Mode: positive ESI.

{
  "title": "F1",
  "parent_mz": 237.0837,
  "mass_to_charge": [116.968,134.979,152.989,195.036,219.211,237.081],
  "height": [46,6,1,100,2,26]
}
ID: Likely calcium adduct ion: CaC8H21O3S+. Eluted at 21.7 min.

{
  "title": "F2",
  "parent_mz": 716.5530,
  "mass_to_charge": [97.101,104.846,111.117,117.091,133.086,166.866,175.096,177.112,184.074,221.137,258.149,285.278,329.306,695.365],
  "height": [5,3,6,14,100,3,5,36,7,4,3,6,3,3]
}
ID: Tentatively CCCCCCCCCCCCCCOCCOCCOCCOCCOCCOCCOCCOCCOCCOCCOCCO or a related isomer (C36H74O12, [M+NH4]+). Eluted at 21.2 min.
Candidates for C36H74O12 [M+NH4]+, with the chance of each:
  CCCCCCCCCCCCCCOCCOCCOCCOCCOCCOCCOCCOCCOCCOCCOCCO (0.50)
  other (0.50)
Peak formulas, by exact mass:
  285.278 C18H37O2+
  177.112 C8H17O4+
  175.096 C8H15O4+
  133.086 C6H13O3+
  117.091 C6H13O2+
  111.117 C8H15+
  97.101 C7H13+

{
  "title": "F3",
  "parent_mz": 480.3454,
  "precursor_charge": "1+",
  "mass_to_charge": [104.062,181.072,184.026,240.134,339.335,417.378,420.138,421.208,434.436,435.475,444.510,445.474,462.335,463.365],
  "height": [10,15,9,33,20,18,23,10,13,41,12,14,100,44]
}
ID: Composition C24H51NO6P+; not identified further. A better scan would help confirm this. Eluted at 21.7 min.

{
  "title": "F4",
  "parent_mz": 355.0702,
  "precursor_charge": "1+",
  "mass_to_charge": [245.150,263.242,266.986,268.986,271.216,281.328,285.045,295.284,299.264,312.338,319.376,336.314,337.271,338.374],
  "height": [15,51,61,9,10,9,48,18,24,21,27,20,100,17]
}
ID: Likely siloxane background ion. A better scan would help confirm this. Eluted at 21.8 min.

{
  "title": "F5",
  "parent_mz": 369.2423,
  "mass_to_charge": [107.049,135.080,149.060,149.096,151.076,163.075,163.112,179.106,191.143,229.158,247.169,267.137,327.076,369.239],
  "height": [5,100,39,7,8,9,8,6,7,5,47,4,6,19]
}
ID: Ion C24H33O3+, likely [M+H]+ of C24H32O3; structure open. Eluted at 21.2 min.
Peak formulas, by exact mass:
  369.239 C24H33O3+ (precursor)
  267.137 C18H19O2+
  247.169 C16H23O2+
  229.158 C16H21O+
  191.143 C13H19O+
  179.106 C11H15O2+
  163.112 C11H15O+
  163.075 C10H11O2+
  151.076 C9H11O2+
  149.096 C10H13O+
  149.060 C9H9O2+
  135.080 C9H11O+
  107.049 C7H7O+

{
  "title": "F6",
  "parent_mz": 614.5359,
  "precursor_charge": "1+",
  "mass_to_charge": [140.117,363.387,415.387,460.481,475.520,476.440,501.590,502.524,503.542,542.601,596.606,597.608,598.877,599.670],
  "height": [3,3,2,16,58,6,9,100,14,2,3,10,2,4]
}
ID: Tentative composition C36H72NO6+. A better scan would help confirm this. Eluted at 22.1 min.

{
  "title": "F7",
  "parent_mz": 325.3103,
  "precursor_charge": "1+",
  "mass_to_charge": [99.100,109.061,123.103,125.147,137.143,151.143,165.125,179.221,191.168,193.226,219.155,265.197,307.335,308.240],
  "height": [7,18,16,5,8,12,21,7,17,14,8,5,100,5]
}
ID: Composition C21H41O2+; not identified further. A better scan would help confirm this. Much of the strong signal is not assigned to this ion. Eluted at 21.9 min.

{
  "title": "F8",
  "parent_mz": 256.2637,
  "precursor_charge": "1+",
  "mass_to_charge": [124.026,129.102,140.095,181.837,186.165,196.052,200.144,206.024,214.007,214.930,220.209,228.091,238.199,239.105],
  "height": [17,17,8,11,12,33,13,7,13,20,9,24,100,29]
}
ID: Tentative composition C16H34NO+. A better scan would help confirm this. Much of the strong signal is not assigned to this ion. Eluted at 22.0 min.

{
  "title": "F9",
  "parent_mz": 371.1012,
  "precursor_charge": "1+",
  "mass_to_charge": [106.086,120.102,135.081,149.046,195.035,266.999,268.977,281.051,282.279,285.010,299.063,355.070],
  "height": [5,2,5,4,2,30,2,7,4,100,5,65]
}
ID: Likely siloxane background ion. A better scan would help confirm this. Eluted at 21.5 min.

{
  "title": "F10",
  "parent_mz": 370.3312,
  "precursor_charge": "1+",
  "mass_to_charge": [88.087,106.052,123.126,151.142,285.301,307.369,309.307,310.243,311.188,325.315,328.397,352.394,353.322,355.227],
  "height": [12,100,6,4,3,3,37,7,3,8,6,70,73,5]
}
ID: Tentative composition C22H44NO3+. A better scan would help confirm this. Much of the strong signal is not assigned to this ion. Eluted at 22.3 min.

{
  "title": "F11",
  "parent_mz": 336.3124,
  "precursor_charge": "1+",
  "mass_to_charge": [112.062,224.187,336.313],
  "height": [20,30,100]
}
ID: Tentatively CC(C)(C)CC(C)(C)Nc1ncnc(NC(C)(C)CC(C)(C)C)n1 (C19H37N5, [M+H]+). Eluted at 22.8 min.
Candidates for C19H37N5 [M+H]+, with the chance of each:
  CC(C)(C)CC(C)(C)Nc1ncnc(NC(C)(C)CC(C)(C)C)n1 (0.51)
  2-N,4-N-bis(2-ethylhexyl)-1,3,5-triazine-2,4-diamine, CCCCC(CC)CNc1ncnc(NCC(CC)CCCC)n1 (0.06)
  CCC(C)(C)C(C)(C)Nc1ncnc(NC(C)(C)C(C)(C)CC)n1 (0.03)
  other (0.40)
Peak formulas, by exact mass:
  336.313 C19H38N5+ (precursor)
  224.187 C11H22N5+

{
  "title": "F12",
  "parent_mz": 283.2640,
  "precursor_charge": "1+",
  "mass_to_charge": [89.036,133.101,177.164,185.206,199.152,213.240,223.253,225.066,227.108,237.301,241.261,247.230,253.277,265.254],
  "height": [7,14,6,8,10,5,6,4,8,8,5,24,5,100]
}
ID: Tentative composition C18H35O2+. A better scan would help confirm this. Eluted at 22.8 min.

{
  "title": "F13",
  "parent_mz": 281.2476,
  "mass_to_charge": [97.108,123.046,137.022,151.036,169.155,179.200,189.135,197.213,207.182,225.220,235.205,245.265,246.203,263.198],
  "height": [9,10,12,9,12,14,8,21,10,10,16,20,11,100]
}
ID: Tentative composition C18H33O2+. Much of the strong signal is not assigned to this ion. Eluted at 22.0 min.

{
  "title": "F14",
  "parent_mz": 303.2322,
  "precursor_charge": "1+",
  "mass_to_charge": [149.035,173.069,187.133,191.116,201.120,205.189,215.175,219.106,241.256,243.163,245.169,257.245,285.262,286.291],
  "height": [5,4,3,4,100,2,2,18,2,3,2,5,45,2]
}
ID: Composition C20H31O2+; not identified further. A better scan would help confirm this. Much of the strong signal is not assigned to this ion. Eluted at 22.1 min.

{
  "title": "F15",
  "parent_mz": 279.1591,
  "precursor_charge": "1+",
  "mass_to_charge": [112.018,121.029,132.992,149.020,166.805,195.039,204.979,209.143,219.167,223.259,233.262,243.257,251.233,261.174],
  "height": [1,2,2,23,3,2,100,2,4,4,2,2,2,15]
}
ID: Composition C16H23O4+; not identified further. A better scan would help confirm this. Much of the strong signal is not assigned to this ion. Eluted at 22.0 min.

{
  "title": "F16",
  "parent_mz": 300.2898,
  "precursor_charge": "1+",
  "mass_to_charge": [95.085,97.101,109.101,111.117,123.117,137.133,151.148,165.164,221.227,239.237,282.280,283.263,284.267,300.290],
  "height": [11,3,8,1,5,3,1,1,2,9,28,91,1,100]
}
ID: [M+H]+ of C18H37NO2; probably Palmitoylethanolamide, CCCCCCCCCCCCCCCC(=O)NCCO or a near isomer. Eluted at 22.3 min.
Candidates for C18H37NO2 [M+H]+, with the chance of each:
  Palmitoylethanolamide, CCCCCCCCCCCCCCCC(=O)NCCO (0.74)
  2-aminoethyl hexadecanoate, CCCCCCCCCCCCCCCC(=O)OCCN (0.04)
  other (0.22)
Peak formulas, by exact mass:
  300.290 C18H38NO2+ (precursor)
  283.263 C18H35O2+ loss of NH3
  282.280 C18H36NO+ loss of H2O
  239.237 C16H31O+ loss of C2H7NO
  123.117 C9H15+
  109.101 C8H13+
  95.085 C7H11+

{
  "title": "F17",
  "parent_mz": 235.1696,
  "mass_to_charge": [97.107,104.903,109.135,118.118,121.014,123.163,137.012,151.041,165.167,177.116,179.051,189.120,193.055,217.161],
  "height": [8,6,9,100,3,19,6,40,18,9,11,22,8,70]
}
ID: Tentative composition C15H23O2+. A better scan would help confirm this. Much of the strong signal is not assigned to this ion. Eluted at 21.4 min.

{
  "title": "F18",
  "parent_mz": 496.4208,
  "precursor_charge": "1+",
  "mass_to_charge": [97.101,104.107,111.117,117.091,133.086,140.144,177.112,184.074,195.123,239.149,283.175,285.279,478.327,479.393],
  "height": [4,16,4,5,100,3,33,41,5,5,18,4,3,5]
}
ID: Low-mass fragments fit 133.086 C6H13O3+, 104.107 C5H14NO+. Possible markers: 133.086 (polyethylene glycol unit), 104.107 (choline). No confident formula. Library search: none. Eluted at 22.9 min.

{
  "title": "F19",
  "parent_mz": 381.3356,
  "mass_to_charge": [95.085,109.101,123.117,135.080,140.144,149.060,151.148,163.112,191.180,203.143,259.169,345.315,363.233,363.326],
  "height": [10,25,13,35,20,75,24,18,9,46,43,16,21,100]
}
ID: Tentative composition C24H45O3+. A better scan would help confirm this. Eluted at 21.1 min.
Peak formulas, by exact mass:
  363.326 C24H43O2+ loss of H2O
  345.315 C24H41O+ loss of 2 H2O
  203.143 C14H19O+
  191.180 C14H23+
  163.112 C11H15O+
  151.148 C11H19+
  135.080 C9H11O+
  123.117 C9H15+
  109.101 C8H13+
  95.085 C7H11+

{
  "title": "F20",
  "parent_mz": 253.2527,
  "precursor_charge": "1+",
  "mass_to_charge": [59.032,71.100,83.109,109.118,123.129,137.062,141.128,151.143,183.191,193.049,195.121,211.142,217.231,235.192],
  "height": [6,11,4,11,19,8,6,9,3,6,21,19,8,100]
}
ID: Composition C17H33O+; not identified further. A better scan would help confirm this. Much of the strong signal is not assigned to this ion. Eluted at 22.3 min.

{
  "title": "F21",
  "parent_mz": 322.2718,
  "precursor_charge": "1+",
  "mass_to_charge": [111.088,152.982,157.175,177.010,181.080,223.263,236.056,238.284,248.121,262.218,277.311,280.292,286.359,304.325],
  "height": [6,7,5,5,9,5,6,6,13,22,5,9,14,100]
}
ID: Composition C18H37NNaO2+; not identified further. Another ion of the same compound would help confirm this. Much of the strong signal is not assigned to this ion. Eluted at 22.4 min.

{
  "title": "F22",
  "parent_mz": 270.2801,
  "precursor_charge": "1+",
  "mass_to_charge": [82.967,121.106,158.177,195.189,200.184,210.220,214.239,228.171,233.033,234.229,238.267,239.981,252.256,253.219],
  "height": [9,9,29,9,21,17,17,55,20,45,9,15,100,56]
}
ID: Tentative composition C17H36NO+. A better scan would help confirm this. Much of the strong signal is not assigned to this ion. Eluted at 22.8 min.

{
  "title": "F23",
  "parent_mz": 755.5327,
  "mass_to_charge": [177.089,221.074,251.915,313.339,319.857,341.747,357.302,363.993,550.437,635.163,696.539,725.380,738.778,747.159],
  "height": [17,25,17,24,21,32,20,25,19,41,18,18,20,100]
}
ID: Tentative composition C41H76N2O8P+. A better scan would help confirm this. Much of the strong signal is not assigned to this ion. Eluted at 22.0 min.

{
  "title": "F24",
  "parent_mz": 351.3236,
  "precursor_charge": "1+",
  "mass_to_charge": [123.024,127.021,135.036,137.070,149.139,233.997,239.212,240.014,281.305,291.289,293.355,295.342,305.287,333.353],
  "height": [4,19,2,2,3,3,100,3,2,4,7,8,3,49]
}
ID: Tentative composition C19H39N6+. A better scan would help confirm this. Eluted at 21.8 min.
Candidates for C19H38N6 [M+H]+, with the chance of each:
  CC(C)(C)CC(C)(C)Nc1nc(N)nc(NC(C)(C)CC(C)(C)C)n1 (in silico) (0.12)
  other (0.88)

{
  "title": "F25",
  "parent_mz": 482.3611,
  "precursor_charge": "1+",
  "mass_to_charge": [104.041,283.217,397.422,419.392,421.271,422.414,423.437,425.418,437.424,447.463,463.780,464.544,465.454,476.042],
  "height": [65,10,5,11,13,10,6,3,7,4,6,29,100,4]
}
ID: Composition C24H53NO6P+; not identified further. A better scan would help confirm this. Much of the strong signal is not assigned to this ion. Eluted at 22.3 min.

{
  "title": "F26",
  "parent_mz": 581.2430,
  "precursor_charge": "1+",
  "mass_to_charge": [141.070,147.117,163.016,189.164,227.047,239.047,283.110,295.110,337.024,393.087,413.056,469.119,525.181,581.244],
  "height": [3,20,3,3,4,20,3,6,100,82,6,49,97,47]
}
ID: Neutral losses: C4H8 to 525.181. Low-mass fragments fit 147.117 C11H15+. No confident formula. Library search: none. Eluted at 22.6 min.

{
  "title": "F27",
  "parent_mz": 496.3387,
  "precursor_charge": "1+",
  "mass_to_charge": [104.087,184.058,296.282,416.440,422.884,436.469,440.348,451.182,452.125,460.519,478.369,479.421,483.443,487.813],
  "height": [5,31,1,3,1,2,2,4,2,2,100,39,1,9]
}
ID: Composition C24H51NO7P+; not identified further. A better scan would help confirm this. Much of the strong signal is not assigned to this ion. Eluted at 21.2 min.

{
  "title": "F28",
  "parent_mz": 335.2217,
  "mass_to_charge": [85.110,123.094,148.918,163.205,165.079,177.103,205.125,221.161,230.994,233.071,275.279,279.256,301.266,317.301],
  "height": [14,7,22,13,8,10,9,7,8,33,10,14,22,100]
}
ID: Composition C20H31O4+; not identified further. A better scan would help confirm this. Much of the strong signal is not assigned to this ion. Eluted at 21.9 min.

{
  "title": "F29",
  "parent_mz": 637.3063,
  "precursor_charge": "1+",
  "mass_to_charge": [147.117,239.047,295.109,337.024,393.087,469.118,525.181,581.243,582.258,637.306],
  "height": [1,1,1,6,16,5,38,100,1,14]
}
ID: Neutral losses: C4H8 to 581.243. Formula candidates: C29H49O15+ (89% of fragment height). The first would be C29H48O15 as [M+H]+. Under C29H49O15+: fragments: 581.243 C25H41O15+, 525.181 C21H33O15+, 469.118 C17H25O15+, 393.087 C11H21O15+, 337.024 C7H13O15+. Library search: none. Eluted at 22.4 min.

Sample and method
Source: Homo sapiens
MS platform: LTQ Orbitrap Velos
Preparation in this study: MPLEx chloroform/methanol extraction of cells; lipid (organic) phase dried and analysed by LC-MS/MS on an LTQ Orbitrap Velos, HSS T3 column, positive mode.
Time: 0 h
Material: primary lung fibroblasts
Method: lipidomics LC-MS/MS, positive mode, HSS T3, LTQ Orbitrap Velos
Treatment: icMERS-CoV infection
Project: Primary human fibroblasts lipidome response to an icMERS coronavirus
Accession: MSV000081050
